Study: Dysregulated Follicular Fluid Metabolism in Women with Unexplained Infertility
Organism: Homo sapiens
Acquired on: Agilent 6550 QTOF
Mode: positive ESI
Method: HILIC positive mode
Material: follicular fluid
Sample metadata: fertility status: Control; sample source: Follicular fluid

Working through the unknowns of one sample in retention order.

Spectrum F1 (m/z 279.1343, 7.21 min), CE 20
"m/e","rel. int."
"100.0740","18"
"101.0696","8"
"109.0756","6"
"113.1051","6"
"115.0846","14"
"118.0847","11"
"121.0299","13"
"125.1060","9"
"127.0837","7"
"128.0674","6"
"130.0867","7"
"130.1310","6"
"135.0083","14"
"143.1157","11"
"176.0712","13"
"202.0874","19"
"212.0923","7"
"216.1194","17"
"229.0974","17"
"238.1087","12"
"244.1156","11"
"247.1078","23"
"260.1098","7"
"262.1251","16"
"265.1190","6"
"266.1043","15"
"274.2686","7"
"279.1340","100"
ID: Precursor loses CH4O to 247.1078. By mass alone: 125.1060 C7H13N2+, 118.0847 C5H12NO2+, 109.0756 C6H9N2+, 101.0696 C4H9N2O+.

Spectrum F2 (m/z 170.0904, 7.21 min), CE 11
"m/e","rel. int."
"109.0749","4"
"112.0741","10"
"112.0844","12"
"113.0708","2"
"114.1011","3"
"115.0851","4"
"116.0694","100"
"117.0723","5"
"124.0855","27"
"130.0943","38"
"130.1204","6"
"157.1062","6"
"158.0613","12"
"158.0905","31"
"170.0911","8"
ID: Ion C7H12N3O2+, likely [M+H]+ of C7H11N3O2; structure open. A better scan would help confirm this.
Chance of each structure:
7% 1-Methyl-L-histidine, Cn1cnc(CC(N)C(=O)O)c1 as [M+H]+
4% 3-methylhistidine, C[n+]1c[nH]cc1CC(N)C(=O)O as [M+H]+
89% not listed
Assigned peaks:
109.0749: C6H9N2+
112.0741: C6H10NO+
115.0851: C5H11N2O+
116.0694: C5H10NO2+
124.0855: C6H10N3+
170.0911: precursor

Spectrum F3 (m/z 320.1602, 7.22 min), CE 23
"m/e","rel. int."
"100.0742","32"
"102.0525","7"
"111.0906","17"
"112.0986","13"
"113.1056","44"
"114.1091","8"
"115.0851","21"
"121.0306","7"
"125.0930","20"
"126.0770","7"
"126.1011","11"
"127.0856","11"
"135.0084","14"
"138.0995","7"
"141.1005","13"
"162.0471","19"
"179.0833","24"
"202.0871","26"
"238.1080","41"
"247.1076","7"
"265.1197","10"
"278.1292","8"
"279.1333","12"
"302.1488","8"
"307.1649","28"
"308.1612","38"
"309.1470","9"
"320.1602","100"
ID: Likely metal adduct ion.

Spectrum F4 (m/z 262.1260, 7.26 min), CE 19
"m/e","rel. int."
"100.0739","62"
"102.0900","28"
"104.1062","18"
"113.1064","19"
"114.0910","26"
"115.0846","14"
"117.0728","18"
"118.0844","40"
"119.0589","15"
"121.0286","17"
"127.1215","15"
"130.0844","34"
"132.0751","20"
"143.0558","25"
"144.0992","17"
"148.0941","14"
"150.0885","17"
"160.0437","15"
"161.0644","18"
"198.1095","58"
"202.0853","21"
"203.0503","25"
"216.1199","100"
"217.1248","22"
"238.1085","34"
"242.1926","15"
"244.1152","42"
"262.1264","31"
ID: Ion formula C11H20NO6+; adduct and structure open.

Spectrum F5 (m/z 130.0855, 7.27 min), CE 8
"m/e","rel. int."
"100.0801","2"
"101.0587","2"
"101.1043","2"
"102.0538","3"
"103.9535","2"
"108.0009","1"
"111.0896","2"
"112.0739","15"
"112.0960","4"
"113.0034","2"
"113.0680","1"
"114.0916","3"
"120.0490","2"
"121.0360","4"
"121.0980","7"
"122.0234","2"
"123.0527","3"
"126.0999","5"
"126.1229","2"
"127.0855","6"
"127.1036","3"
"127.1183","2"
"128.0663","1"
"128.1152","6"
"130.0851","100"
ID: Ion formula C6H12NO2+; adduct and structure open.

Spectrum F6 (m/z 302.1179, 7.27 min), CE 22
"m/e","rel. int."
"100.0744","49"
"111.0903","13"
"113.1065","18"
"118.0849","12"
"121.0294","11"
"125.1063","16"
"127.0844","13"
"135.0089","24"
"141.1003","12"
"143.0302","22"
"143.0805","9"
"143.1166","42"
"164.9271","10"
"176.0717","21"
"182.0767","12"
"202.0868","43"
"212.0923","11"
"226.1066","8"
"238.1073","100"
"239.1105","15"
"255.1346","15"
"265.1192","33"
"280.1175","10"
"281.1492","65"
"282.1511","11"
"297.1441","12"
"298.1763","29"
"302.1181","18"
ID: Tentative composition C11H21NNaO7+. This ion alone may not settle the call.

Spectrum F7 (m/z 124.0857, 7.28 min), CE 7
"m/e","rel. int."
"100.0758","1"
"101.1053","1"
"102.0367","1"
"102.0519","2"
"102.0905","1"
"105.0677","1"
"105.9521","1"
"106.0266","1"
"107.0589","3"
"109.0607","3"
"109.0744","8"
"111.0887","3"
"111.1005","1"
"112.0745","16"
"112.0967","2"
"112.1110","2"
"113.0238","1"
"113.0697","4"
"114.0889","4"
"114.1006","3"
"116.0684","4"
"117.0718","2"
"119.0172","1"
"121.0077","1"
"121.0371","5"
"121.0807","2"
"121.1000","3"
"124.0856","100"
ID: Tentative composition C6H10N3+.

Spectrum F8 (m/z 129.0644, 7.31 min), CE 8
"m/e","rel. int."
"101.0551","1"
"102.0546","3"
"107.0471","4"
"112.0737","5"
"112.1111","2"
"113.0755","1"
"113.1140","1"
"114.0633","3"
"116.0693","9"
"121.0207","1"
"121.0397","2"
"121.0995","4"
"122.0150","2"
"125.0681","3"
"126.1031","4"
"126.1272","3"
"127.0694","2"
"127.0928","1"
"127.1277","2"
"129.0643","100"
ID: Tentative composition C5H9N2O2+. A better scan would help confirm this.

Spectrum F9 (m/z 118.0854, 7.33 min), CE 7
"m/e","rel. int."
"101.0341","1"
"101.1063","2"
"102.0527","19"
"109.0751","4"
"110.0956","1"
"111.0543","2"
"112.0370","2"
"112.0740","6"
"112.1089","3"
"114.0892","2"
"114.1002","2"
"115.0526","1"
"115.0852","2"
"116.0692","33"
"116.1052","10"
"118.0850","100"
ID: Ion formula C5H12NO2+; adduct and structure open.

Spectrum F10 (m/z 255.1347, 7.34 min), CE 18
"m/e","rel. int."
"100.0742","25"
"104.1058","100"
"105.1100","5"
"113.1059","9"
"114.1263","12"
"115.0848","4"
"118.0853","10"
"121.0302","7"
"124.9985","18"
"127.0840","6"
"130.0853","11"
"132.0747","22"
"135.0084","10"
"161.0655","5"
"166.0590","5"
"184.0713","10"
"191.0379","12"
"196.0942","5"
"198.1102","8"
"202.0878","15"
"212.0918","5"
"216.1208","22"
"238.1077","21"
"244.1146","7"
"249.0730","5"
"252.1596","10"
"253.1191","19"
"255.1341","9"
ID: Precursor loses NH3 to 238.1077. By mass alone: 118.0853 C5H12NO2+, 114.1263 C7H16N+, 113.1059 C6H13N2+, 104.1058 C5H14NO+. Often a marker: 104.1058 (choline); isomers are possible.

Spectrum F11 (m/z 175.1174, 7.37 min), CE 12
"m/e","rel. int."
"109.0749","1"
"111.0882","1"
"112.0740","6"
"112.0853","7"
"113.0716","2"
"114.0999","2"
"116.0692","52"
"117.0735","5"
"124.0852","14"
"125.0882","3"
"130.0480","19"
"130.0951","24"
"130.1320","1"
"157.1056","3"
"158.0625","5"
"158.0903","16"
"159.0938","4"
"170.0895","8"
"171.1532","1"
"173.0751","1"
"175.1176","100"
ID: [M+H]+ of C6H14N4O2, probably Arginine, NC(N)=NCCCC(N)C(=O)O. Likely class: Carboxylic acids and derivatives.
Chance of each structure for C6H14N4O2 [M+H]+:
81% Arginine, NC(N)=NCCCC(N)C(=O)O
19% not listed
Assigned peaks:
112.0853: C5H10N3+
116.0692: C5H10NO2+
158.0903: C6H12N3O2+
175.1176: precursor

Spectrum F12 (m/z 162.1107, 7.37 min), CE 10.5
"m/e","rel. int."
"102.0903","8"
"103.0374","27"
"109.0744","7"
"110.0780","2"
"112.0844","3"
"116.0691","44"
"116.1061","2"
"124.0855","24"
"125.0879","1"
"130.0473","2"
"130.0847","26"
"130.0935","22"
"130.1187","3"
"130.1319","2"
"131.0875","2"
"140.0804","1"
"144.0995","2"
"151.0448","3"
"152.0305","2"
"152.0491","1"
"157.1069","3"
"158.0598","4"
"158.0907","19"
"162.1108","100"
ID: Ion formula C7H16NO3+; adduct and structure open. A better scan would help confirm this.
Assigned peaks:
102.0903: C5H12NO+
103.0374: C4H7O3+
116.0691: C5H10NO2+
116.1061: C6H14NO+
130.0847: C6H12NO2+
162.1108: precursor

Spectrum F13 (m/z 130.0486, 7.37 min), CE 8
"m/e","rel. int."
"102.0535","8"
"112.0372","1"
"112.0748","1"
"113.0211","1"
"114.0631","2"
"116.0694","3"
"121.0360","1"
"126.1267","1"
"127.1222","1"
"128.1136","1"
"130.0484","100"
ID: Ion formula C5H8NO3+; adduct and structure open.

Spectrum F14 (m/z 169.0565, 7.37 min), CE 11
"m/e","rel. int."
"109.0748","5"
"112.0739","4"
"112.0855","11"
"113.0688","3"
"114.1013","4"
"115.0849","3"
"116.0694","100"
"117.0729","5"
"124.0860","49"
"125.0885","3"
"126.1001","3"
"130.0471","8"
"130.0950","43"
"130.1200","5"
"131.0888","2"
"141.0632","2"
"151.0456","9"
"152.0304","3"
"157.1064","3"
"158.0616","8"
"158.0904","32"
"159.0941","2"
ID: Tentative composition C5H10N2NaO3+. This ion alone may not settle the call. Some main peaks are unassigned, so the spectrum may be mixed.

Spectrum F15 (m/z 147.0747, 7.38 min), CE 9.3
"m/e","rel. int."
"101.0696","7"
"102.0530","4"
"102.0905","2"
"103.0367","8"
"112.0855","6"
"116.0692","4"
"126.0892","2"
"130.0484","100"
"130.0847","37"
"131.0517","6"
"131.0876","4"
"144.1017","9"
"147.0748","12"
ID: Tentative composition C5H11N2O3+. This ion alone may not settle the call.
Assigned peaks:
101.0696: C4H9N2O+
130.0484: C5H8NO3+
147.0748: precursor

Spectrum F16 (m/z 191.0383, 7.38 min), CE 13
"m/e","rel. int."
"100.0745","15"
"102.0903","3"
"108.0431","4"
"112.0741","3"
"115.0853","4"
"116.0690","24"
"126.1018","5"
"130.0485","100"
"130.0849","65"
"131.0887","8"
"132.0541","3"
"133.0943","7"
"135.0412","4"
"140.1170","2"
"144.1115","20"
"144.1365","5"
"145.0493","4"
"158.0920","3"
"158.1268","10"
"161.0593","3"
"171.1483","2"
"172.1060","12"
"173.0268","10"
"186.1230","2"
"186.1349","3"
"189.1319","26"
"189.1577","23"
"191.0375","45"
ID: Precursor loses H2O to 173.0268.

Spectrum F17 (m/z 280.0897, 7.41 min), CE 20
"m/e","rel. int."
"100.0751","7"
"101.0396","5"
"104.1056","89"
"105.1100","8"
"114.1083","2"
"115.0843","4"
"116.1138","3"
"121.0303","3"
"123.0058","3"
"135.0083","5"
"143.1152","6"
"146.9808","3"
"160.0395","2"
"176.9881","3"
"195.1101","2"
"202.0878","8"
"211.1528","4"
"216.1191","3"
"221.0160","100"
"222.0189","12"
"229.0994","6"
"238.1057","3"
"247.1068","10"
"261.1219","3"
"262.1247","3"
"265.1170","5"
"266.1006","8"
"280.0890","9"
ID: [M+Na]+ of C8H20NO6P; best candidate, uncertain: Glycero-3-phosphocholine, C[N+](C)(C)CCOP(=O)([O-])OCC(O)CO. Likely class: Glycerophospholipids.
Chance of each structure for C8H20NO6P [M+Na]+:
58% Glycero-3-phosphocholine, C[N+](C)(C)CCOP(=O)([O-])OCC(O)CO
8% beta-glycerylphosphocholine, C[N+](C)(C)CCOP(=O)([O-])OC(CO)CO
34% not listed
Assigned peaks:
100.0751: C5H10NO+
104.1056: C5H14NO+
221.0160: C5H11NaO6P+
280.0890: precursor

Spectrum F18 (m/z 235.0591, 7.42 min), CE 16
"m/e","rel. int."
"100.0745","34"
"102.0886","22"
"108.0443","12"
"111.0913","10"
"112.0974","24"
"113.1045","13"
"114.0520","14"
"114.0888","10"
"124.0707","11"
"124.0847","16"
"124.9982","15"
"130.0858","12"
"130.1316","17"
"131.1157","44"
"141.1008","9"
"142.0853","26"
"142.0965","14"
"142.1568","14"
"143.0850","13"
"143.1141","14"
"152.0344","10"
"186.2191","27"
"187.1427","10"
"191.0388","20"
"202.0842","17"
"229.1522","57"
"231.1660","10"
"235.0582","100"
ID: By mass alone: 130.0858 C6H12NO2+.

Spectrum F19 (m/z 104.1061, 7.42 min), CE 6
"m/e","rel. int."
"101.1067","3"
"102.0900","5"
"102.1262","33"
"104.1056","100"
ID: Tentative composition C5H14NO+. May be an in-source fragment.
